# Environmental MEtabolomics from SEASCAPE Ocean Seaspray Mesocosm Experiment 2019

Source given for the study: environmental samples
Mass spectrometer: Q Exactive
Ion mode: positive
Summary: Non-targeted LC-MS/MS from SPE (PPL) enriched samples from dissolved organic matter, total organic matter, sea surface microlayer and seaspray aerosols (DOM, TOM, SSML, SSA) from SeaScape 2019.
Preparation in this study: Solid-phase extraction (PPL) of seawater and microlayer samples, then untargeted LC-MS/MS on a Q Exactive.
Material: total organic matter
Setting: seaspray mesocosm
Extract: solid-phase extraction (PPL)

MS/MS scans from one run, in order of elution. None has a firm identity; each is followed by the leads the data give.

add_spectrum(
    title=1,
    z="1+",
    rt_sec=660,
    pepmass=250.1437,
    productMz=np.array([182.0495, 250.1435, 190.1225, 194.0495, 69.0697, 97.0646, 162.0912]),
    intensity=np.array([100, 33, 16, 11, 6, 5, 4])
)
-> Composition C14H20NO3+; not identified further.

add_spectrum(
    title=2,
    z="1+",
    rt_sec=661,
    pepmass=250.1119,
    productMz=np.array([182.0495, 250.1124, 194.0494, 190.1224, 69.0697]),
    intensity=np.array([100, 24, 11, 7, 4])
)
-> Likely N-(3-methylbut-2-enyl)-2-methylsulfanyl-7H-purin-6-amine, CSc1nc(NCC=C(C)C)c2[nH]cnc2n1 (C11H15N5S, [M+H]+). (p = 0.76).
Chance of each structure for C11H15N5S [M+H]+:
- N-(3-methylbut-2-enyl)-2-methylsulfanyl-7H-purin-6-amine, CSc1nc(NCC=C(C)C)c2[nH]cnc2n1 0.76
- something else 0.24
Annotated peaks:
- m/z 250.1124 C11H16N5S+ (precursor)
- m/z 194.0494 C7H8N5S+ (piece *CNc1nc(SC)nc2nc[nH]c12)
- m/z 182.0495 C6H8N5S+ (piece *Nc1nc(SC)nc2nc[nH]c12)
- m/z 69.0697 C5H9+ (piece *CC=C(C)C)

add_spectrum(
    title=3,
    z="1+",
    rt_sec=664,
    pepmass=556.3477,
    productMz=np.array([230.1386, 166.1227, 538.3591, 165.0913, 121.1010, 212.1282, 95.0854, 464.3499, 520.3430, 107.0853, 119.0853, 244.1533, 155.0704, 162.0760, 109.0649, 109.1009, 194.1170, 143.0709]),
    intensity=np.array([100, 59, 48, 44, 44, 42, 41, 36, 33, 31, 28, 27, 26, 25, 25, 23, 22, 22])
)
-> Composition C29H50NO9+; not identified further. This scan alone may not settle the call. (p = 0.93).
Annotated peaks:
- m/z 464.3499 C28H48O5+•
- m/z 244.1533 C12H22NO4+
- m/z 230.1386 C11H20NO4+
- m/z 212.1282 C11H18NO3+
- m/z 194.1170 C11H16NO2+
- m/z 166.1227 C10H16NO+
- m/z 165.0913 C10H13O2+
- m/z 162.0760 C6H12NO4+
- m/z 155.0704 C8H11O3+
- m/z 143.0709 C7H11O3+
- m/z 121.1010 C9H13+
- m/z 119.0853 C9H11+
- m/z 109.1009 C8H13+
- m/z 109.0649 C7H9O+
- m/z 107.0853 C8H11+
- m/z 95.0854 C7H11+

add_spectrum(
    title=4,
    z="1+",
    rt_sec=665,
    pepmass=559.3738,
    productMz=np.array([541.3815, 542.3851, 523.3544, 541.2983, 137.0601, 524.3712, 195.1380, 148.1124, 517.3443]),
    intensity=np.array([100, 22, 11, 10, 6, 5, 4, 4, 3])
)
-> Tentative composition C32H51N2O6+. This scan alone may not settle the call.

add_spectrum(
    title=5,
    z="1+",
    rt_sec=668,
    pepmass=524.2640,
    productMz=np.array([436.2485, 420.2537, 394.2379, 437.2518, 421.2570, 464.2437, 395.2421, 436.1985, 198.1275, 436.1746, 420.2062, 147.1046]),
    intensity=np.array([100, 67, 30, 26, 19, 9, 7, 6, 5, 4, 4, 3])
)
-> Tentative composition C30H38NO7+. (p = 0.69).
Annotated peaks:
- m/z 464.2437 C28H34NO5+
- m/z 436.2485 C27H34NO4+
- m/z 436.1746 C25H26NO6+
- m/z 420.2537 C27H34NO3+
- m/z 394.2379 C25H32NO3+
- m/z 198.1275 C14H16N+

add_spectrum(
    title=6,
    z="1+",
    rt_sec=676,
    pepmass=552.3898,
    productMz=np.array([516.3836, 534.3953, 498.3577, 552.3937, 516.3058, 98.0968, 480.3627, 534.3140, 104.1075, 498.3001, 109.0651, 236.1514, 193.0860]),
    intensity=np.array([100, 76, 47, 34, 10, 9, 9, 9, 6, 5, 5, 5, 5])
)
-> Composition C31H54NO7+; not identified further. This scan alone may not settle the call. Some main peaks are unassigned, so the spectrum may be mixed.

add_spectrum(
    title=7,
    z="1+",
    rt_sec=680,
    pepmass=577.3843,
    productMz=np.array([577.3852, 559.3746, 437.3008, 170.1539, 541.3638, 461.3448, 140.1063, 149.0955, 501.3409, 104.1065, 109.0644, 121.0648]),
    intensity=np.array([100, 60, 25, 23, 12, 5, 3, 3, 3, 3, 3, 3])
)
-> Tentative composition C32H53N2O7+. (p = 0.66).
Annotated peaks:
- m/z 577.3852 C32H53N2O7+ (precursor)
- m/z 559.3746 C32H51N2O6+
- m/z 541.3638 C32H49N2O5+
- m/z 437.3008 C24H41N2O5+
- m/z 170.1539 C10H20NO+
- m/z 149.0955 C10H13O+
- m/z 140.1063 C8H14NO+
- m/z 121.0648 C8H9O+
- m/z 109.0644 C7H9O+
- m/z 104.1065 C5H14NO+

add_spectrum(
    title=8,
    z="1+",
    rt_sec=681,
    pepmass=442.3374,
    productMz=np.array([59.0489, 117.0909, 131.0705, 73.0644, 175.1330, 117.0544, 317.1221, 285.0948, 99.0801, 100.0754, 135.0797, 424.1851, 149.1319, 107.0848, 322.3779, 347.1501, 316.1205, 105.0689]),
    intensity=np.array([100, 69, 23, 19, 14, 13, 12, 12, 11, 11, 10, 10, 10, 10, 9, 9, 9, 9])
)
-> Likely PPG (7), CC(O)COC(C)COC(C)COC(C)COC(C)COC(C)COC(C)CO (C21H44O8, [M+NH4]+). Class: Organooxygen compounds. (p = 0.80).
Chance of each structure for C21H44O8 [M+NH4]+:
- PPG (7), CC(O)COC(C)COC(C)COC(C)COC(C)COC(C)COC(C)CO 0.80
- something else 0.20
Annotated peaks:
- m/z 175.1330 C9H19O3+
- m/z 149.1319 C11H17+
- m/z 135.0797 C9H11O+
- m/z 131.0705 C6H11O3+
- m/z 117.0909 C6H13O2+
- m/z 117.0544 C5H9O3+
- m/z 107.0848 C8H11+
- m/z 105.0689 C8H9+
- m/z 99.0801 C6H11O+
- m/z 73.0644 C4H9O+
- m/z 59.0489 C3H7O+

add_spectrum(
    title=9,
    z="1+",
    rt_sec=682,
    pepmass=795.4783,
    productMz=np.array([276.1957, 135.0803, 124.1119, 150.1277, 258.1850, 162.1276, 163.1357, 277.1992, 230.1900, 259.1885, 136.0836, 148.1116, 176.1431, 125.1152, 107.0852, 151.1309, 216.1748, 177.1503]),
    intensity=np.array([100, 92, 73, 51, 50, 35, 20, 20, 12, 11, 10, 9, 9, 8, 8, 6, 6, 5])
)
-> Low-mass fragments fit 162.1276 C11H16N+, 150.1277 C10H16N+, 148.1116 C10H14N+, 135.0803 C9H11O+, 124.1119 C8H14N+, 107.0852 C8H11+.

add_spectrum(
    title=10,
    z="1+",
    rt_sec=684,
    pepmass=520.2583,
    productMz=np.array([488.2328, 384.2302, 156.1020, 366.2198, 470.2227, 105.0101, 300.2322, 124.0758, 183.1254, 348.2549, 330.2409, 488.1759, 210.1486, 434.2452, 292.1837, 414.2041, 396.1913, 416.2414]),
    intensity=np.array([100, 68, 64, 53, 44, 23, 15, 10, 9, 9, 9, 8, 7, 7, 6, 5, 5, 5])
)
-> Tentative composition C26H44Cl2NO5+. (p = 0.67).
Annotated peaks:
- m/z 488.2328 C25H40Cl2NO4+
- m/z 470.2227 C25H38Cl2NO3+
- m/z 434.2452 C25H37ClNO3+
- m/z 414.2041 C21H33ClNO5+
- m/z 384.2302 C21H35ClNO3+
- m/z 366.2198 C21H33ClNO2+
- m/z 210.1486 C12H20NO2+
- m/z 156.1020 C8H14NO2+
- m/z 124.0758 C7H10NO+
- m/z 105.0101 C4H6ClO+

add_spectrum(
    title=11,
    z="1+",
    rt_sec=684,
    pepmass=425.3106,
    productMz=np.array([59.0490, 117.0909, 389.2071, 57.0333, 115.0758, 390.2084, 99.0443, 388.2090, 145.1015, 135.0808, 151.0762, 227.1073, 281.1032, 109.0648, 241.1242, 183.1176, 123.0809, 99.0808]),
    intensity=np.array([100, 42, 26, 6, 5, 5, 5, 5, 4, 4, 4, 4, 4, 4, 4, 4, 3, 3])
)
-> Tentatively PPG (7), CC(O)COC(C)COC(C)COC(C)COC(C)COC(C)COC(C)CO (C21H44O8, [M+H]+). Class: Organooxygen compounds. (p = 0.59).
Chance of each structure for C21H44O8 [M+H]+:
- PPG (7), CC(O)COC(C)COC(C)COC(C)COC(C)COC(C)COC(C)CO 0.59
- something else 0.41
Annotated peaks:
- m/z 151.0762 C9H11O2+
- m/z 145.1015 C11H13+
- m/z 135.0808 C9H11O+
- m/z 117.0909 C6H13O2+
- m/z 115.0758 C6H11O2+
- m/z 99.0443 C5H7O2+
- m/z 59.0490 C3H7O+
- m/z 57.0333 C3H5O+

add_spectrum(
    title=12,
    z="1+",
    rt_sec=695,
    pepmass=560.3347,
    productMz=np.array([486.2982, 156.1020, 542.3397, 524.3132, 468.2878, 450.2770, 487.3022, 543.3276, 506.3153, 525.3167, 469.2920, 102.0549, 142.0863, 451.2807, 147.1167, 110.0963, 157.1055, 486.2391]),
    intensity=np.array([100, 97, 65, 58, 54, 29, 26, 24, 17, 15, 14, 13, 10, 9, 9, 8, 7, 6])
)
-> Mass differences fit 2 H2O to 524.3132. Low-mass fragments fit 156.1020 C8H14NO2+, 147.1167 C11H15+, 142.0863 C7H12NO2+, 110.0963 C7H12N+, 102.0549 C4H8NO2+.

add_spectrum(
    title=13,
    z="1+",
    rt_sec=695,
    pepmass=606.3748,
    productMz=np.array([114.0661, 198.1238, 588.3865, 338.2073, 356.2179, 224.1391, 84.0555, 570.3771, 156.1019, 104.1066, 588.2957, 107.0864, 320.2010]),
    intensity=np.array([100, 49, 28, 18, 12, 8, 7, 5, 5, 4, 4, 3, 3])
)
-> Low-mass fragments fit 114.0661 C4H8N3O+, 84.0555 C3H6N3+. Formula candidates: C32H52N3O8+ 0.32.

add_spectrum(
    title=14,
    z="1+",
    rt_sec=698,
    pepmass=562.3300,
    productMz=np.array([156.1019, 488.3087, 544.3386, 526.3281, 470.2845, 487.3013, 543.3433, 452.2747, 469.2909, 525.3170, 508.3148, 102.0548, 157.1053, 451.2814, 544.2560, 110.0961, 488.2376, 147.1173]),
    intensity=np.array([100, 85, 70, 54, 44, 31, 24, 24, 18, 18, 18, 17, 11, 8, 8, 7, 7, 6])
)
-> Low-mass fragments fit 156.1019 C8H14NO2+, 147.1173 C11H15+, 110.0961 C7H12N+, 102.0548 C4H8NO2+.

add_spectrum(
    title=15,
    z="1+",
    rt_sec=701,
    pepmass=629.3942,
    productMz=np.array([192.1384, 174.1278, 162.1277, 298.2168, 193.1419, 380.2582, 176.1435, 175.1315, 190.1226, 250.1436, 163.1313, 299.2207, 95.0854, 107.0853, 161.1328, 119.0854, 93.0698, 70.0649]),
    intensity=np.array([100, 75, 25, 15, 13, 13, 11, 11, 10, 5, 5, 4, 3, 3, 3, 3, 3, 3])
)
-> Low-mass fragments fit 174.1278 C12H16N+, 162.1277 C11H16N+. Formula candidates: C31H57N4O7S+ 0.20.
